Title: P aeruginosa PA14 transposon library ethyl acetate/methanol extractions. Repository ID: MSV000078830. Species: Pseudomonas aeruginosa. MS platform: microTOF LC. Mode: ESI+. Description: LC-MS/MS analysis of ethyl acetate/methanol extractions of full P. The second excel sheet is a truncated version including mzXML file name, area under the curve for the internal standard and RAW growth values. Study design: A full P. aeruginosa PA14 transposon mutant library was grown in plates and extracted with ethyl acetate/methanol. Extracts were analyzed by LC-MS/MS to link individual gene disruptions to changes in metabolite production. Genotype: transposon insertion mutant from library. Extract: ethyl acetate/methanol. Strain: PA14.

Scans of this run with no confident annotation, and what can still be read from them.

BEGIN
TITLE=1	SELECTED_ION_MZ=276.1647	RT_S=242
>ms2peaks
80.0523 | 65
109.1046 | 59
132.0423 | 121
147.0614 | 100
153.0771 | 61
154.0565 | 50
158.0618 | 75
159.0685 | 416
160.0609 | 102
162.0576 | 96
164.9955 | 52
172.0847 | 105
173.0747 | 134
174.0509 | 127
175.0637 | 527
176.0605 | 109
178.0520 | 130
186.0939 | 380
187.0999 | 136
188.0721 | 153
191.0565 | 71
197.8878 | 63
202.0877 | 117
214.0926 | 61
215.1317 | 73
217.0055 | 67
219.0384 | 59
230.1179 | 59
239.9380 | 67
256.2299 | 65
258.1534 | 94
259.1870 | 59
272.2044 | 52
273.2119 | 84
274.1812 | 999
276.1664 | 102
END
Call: Likely calcium adduct ion: CaC15H26NO+. A better scan would help confirm this.

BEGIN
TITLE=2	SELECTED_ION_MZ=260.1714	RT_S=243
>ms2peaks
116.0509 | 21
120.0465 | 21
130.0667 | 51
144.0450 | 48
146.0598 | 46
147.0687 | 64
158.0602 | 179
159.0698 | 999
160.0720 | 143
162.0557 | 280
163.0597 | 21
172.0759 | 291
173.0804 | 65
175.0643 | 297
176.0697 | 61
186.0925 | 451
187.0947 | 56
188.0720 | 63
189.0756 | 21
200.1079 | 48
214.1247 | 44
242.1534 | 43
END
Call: Likely calcium adduct ion: CaC15H26N+.

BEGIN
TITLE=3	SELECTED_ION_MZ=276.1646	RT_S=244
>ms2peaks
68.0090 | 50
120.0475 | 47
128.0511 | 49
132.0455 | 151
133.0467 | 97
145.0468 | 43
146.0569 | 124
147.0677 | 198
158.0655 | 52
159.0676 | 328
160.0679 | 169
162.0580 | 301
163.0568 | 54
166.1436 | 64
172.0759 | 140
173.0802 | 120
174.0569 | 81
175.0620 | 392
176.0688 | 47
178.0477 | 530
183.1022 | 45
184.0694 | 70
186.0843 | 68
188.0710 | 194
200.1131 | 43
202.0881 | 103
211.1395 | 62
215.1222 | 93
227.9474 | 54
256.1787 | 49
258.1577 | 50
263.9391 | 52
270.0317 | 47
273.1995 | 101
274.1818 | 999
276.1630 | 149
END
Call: Likely calcium adduct ion: CaC15H26NO+.
